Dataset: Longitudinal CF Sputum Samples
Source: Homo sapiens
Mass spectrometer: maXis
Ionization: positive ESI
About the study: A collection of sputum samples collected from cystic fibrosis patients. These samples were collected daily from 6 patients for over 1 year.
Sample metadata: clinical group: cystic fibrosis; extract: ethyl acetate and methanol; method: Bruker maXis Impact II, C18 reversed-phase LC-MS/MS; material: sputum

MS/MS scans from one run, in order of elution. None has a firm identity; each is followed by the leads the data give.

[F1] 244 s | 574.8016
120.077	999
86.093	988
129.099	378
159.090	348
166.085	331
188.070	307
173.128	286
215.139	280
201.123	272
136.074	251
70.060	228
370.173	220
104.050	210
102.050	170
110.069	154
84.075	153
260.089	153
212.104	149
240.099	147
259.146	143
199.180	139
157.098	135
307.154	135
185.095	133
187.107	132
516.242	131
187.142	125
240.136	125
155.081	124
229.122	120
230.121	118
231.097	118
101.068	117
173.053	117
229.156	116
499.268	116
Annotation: By mass alone: 104.050 C7H6N+.

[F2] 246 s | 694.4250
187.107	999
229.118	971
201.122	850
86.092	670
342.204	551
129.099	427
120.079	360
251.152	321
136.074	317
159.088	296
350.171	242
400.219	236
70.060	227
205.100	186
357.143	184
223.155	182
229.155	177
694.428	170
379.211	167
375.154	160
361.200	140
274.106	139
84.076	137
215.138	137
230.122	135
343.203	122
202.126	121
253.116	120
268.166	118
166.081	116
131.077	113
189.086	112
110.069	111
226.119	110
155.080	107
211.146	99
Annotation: C32H56N9O8+; most likely C32H55N9O8 as [M+H]+. No structure assigned. This scan alone may not settle the call. (p = 0.85).
Annotated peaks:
- 694.428 = C32H56N9O8+ (precursor)
- 274.106 = C15H16NO4+
- 268.166 = C13H22N3O3+
- 251.152 = C14H21NO3+•
- 229.155 = C11H21N2O3+
- 229.118 = C10H17N2O4+
- 215.138 = C10H19N2O3+
- 205.100 = C16H13+
- 189.086 = C7H13N2O4+
- 187.107 = C8H15N2O3+
- 159.088 = C5H11N4O2+
- 155.080 = C5H9N5O+•

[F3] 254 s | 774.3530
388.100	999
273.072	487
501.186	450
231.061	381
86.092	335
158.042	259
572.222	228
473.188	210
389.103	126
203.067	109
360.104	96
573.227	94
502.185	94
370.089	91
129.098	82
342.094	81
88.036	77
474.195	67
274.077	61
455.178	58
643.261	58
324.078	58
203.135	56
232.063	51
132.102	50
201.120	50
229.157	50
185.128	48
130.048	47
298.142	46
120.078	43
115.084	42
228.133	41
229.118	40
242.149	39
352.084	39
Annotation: Best ion formula, uncertain: C32H52N7O15+. (p = 0.55).
Annotated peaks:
- 502.185 = C17H32N3O14+
- 455.178 = C19H27N4O9+
- 229.157 = C16H21O+
- 228.133 = C10H18N3O3+
- 203.067 = C8H7N6O+
- 185.128 = C9H17N2O2+
- 132.102 = C6H14NO2+

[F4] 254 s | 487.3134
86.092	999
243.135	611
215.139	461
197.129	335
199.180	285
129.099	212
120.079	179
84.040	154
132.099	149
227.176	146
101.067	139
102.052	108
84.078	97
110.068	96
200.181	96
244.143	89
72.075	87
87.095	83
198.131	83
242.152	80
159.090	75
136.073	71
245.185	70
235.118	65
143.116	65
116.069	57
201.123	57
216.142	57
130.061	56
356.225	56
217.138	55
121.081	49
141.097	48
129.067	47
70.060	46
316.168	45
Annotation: C23H43N4O7+; most likely C23H42N4O7 as [M+H]+. No structure assigned. (p = 0.76).
Annotated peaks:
- 245.185 = C12H25N2O3+
- 244.143 = C14H18N3O+
- 243.135 = C14H17N3O+•
- 227.176 = C12H23N2O2+
- 215.139 = C10H19N2O3+
- 199.180 = C11H23N2O+
- 197.129 = C10H17N2O2+
- 130.061 = C4H8N3O2+

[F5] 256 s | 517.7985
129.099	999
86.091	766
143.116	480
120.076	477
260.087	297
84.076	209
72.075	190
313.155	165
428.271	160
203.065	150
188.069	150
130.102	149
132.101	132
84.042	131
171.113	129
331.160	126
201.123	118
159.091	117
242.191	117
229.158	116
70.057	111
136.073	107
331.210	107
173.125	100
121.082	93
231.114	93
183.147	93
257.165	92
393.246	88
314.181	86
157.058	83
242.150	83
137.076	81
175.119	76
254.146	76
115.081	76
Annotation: By mass alone: 159.091 C10H11N2+.

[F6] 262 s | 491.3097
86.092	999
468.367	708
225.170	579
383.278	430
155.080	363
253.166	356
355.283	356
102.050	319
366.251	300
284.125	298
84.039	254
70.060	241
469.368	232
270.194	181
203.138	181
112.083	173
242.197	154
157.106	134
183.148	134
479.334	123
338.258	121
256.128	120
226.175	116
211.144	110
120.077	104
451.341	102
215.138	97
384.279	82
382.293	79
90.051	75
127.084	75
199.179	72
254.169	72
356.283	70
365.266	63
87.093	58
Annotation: Best ion formula, uncertain: C22H43N4O8+. This ion alone may not settle the call.

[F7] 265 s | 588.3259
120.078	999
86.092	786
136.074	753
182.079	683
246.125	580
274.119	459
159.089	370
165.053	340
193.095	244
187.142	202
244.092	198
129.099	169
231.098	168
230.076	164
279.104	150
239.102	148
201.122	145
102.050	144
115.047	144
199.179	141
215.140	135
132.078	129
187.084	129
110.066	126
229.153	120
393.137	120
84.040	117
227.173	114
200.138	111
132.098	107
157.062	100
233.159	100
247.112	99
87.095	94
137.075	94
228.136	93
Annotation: Unassigned.

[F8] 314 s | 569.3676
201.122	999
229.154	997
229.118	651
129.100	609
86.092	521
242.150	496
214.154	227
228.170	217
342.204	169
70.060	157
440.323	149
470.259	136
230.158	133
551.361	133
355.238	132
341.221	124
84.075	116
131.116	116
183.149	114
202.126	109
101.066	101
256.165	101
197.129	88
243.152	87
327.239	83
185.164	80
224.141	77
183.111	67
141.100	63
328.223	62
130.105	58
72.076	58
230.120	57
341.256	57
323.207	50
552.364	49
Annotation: C27H49N6O7+; most likely C27H48N6O7 as [M+H]+. No structure assigned. (p = 0.71).
Annotated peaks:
- 470.259 = C21H36N5O7+ (C6H13N lost)
- 440.323 = C22H42N5O4+
- 328.223 = C16H30N3O4+
- 327.239 = C16H31N4O3+
- 256.165 = C12H22N3O3+
- 242.150 = C11H20N3O3+
- 229.154 = C11H21N2O3+
- 228.170 = C11H22N3O2+
- 214.154 = C10H20N3O2+
- 185.164 = C10H21N2O+
- 183.149 = C10H19N2O+

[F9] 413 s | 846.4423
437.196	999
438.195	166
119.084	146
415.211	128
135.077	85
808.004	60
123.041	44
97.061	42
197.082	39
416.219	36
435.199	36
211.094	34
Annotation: Best ion formula, uncertain: C48H64NO12+. This ion alone may not settle the call. (p = 0.76).
Annotated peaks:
- 438.195 = C18H32NO11+
- 437.196 = C26H29O6+
- 415.211 = C24H31O6+

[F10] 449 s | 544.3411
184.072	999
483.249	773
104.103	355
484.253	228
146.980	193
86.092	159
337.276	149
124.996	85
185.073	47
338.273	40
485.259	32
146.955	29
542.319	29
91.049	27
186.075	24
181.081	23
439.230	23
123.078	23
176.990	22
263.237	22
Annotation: Ion formula C28H51NO7P+; adduct and structure open. This scan alone may not settle the call. Much of the strong signal is not assigned to this ion.

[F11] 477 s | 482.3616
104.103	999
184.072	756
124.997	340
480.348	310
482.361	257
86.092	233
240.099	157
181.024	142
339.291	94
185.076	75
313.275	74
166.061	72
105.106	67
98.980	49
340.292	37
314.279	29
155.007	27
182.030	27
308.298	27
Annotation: C24H53NO6P+; most likely C24H52NO6P as [M+H]+. No structure assigned.

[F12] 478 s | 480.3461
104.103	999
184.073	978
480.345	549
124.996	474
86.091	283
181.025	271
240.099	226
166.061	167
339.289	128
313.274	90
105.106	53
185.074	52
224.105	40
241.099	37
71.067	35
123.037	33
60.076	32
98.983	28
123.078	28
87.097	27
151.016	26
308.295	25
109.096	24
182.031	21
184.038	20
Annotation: Ion formula C24H51NO6P+; adduct and structure open. (p = 1.00).
Annotated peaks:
- 480.345 = C24H51NO6P+ (precursor)
- 339.289 = C21H39O3+
- 313.274 = C19H37O3+
- 240.099 = C8H19NO5P+
- 184.073 = C5H15NO4P+
- 181.025 = C5H10O5P+
- 166.061 = C5H13NO3P+

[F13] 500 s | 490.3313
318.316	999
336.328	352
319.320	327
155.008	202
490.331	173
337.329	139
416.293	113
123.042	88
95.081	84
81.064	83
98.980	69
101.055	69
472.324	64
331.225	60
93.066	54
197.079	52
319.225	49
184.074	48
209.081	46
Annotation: Tentatively the lipid LPE O-20:3 (C25H48NO6P, [M+H]+). This scan alone may not settle the call. (p = 0.68).
Annotated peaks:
- 490.331 = C25H49NO6P+ (precursor)
- 416.293 = C22H43NO4P+ (C3H6O2 lost)
- 318.316 = C22H40N+
- 184.074 = C12H10NO+

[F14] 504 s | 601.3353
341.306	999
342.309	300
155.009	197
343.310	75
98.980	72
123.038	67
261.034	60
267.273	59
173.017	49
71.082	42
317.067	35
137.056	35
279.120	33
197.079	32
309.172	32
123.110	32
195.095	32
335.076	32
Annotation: Tentatively the lipid LPI 18:0 (C27H53O12P, [M+H]+). This ion alone may not settle the call. (p = 0.59).
Annotated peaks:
- 341.306 = C21H41O3+
- 155.009 = C3H8O5P+

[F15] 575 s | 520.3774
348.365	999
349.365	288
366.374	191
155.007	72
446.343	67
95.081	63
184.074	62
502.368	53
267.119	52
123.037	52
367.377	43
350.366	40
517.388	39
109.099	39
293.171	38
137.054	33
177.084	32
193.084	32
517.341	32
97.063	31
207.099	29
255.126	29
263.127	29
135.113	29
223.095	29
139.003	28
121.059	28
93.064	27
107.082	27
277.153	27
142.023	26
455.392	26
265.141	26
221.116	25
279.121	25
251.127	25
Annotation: Best ion formula, uncertain: C27H55NO6P+. This scan alone may not settle the call.
